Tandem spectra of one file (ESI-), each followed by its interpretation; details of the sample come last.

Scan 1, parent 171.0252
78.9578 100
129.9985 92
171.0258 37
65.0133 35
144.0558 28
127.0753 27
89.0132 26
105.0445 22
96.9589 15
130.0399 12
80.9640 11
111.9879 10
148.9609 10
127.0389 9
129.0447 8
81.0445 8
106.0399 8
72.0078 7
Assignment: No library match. No formula scored well. The spectrum may be mixed. Elutes at 719 s. CE 35.

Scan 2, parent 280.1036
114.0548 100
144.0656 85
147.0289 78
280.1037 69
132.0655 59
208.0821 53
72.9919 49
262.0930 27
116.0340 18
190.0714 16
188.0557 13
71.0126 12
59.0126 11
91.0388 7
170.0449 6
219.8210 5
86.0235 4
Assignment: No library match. No formula scored well. Fragments with one fitting formula: 144.0656 C6H10NO3-, 132.0655 C5H10NO3-, 116.0340 C4H6NO3-, 114.0548 C5H8NO2-, 91.0388 C3H7O3-, 72.9919 C2HO3-, 71.0126 C3H3O2-, 59.0126 C2H3O2-. Elutes at 695 s. CE 35.

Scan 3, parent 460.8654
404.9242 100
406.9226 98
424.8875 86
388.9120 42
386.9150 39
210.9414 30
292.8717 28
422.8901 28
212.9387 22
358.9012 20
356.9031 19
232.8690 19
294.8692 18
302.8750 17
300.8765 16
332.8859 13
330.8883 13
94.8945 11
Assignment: Likely inorganic or metal-containing ion. Estimated probability 0.65. Elutes at 598 s. CE 35.

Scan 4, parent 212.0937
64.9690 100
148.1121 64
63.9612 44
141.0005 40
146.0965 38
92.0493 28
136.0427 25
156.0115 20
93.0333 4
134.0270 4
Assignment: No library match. No formula scored well. Fragments with one fitting formula: 148.1121 C10H14N-, 146.0965 C10H12N-, 92.0493 C6H6N-. The spectrum may be mixed. Elutes at 713 s. CE 35.

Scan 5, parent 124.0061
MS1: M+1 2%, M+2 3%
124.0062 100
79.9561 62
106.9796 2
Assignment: Likely inorganic or metal-containing ion. Estimated probability 0.80. Elutes at 657 s. CE 35.

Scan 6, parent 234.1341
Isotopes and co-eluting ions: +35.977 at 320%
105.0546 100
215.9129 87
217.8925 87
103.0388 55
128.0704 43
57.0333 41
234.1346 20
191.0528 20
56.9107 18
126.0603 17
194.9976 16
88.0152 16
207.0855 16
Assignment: Ion formula probably C10H20NO5-. Elutes at 627 s. CE 35.

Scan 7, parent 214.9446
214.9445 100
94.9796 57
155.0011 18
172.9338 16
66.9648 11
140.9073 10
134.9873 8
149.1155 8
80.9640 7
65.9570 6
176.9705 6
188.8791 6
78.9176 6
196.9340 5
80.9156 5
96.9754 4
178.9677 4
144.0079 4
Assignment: Likely inorganic or metal-containing ion. Estimated probability 0.80. The spectrum may be mixed. Elutes at 589 s. CE 35.

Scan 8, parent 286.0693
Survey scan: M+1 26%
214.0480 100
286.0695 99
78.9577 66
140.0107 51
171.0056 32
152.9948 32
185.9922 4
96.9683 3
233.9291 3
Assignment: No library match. No formula scored well. Neutral losses: C6H10O4 to 140.0107. Elutes at 706 s. CE 35.

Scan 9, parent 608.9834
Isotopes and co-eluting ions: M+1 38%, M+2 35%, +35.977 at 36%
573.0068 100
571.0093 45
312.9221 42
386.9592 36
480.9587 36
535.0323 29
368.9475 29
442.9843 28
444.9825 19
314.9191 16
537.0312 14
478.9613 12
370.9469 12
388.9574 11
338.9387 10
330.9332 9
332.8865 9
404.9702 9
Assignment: Likely inorganic or metal-containing ion. Estimated probability 0.65. Elutes at 659 s. CE 35.

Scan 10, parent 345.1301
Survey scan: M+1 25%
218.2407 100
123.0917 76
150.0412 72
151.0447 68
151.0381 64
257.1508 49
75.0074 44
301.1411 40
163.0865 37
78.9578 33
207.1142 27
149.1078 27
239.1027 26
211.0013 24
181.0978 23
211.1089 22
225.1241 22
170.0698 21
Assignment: Ion formula probably C14H21N2O8-. Elutes at 662 s. CE 35.

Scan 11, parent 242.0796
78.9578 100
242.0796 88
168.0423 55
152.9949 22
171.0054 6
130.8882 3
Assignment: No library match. Formula candidates: C7H17NO6P- (78% of fragment height). If right, neutral C7H18NO6P, [M-H]-. If C7H17NO6P-: peaks explained: 171.0054 C3H8O6P-, 168.0423 C4H11NO4P-, 152.9949 C3H6O5P-, 78.9578 O3P-. Elutes at 676 s. CE 35.

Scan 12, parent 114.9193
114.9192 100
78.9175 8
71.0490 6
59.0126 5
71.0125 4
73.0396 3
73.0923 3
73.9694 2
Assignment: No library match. No formula scored well. The spectrum may be mixed. Elutes at 608 s. CE 35.

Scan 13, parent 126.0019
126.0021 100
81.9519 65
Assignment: Likely inorganic or metal-containing ion. Estimated probability 0.80. Elutes at 689 s. CE 35.

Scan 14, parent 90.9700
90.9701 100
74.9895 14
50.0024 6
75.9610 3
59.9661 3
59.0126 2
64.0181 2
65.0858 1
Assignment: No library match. No formula scored well. Elutes at 552 s. CE 35.

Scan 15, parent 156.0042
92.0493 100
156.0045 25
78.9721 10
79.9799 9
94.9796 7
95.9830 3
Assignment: Likely inorganic or metal-containing ion. Estimated probability 0.80. The spectrum may be mixed. Elutes at 546 s. CE 35.

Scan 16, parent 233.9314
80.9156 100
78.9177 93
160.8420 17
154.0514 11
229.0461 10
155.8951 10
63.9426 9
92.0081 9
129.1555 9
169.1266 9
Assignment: Likely inorganic or metal-containing ion. Estimated probability 0.80. Elutes at 524 s. CE 35.

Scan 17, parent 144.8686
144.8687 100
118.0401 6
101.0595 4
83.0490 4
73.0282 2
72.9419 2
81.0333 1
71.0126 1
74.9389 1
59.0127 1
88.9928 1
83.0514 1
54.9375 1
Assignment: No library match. No formula scored well. Elutes at 649 s. CE 35.

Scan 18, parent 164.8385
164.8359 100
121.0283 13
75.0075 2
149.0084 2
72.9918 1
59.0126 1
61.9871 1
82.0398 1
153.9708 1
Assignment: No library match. No formula scored well. The spectrum may be mixed. Elutes at 676 s. CE 35.

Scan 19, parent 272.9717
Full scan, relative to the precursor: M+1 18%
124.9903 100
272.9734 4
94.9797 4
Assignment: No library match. Formula candidates: C9H5O8S- (74% of fragment height). Elutes at 489 s. CE 35.

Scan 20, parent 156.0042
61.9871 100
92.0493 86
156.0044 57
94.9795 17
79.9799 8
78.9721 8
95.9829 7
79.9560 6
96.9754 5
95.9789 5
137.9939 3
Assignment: Likely inorganic or metal-containing ion. Estimated probability 0.80. The spectrum may be mixed. Elutes at 590 s. CE 35.

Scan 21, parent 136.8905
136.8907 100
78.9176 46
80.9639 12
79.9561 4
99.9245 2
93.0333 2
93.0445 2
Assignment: Likely inorganic or metal-containing ion. Estimated probability 0.80. The spectrum may be mixed. Elutes at 571 s. CE 35.

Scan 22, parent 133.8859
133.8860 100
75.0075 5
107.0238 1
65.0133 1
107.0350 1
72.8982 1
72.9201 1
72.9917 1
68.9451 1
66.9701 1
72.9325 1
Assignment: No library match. No formula scored well. Elutes at 666 s. CE 35.

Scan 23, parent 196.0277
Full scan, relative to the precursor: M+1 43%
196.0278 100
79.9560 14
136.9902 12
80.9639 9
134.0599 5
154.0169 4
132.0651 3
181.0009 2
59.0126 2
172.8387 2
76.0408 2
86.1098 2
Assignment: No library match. No formula scored well. Neutral losses: C2H2O to 154.0169. Fragments with one fitting formula: 132.0651 C5H10NO3-, 59.0126 C2H3O2-. Elutes at 491 s. CE 35.

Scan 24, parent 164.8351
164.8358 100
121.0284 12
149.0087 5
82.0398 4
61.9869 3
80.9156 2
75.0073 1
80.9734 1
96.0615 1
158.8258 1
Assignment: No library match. No formula scored well. The spectrum may be mixed. Elutes at 590 s. CE 35.

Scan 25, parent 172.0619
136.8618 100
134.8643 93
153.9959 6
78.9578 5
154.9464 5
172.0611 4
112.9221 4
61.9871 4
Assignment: Ion formula probably C7H10NO4-. Another ion of the same compound would help confirm this. Some main peaks are unassigned, so the spectrum may be mixed. Elutes at 641 s. CE 35.

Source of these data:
Instrument: Q Exactive
Sample metadata: dose: 90 nM; latitude and longitude as deposited: 48.15 N, 123.01 W; setting: Puget Sound seawater, 8 m depth, summer; material: marine particulate matter on filter; method: HILIC negative mode DDA; time: 96 hours; treatment: 13C7,15N-labelled homarine
Dataset: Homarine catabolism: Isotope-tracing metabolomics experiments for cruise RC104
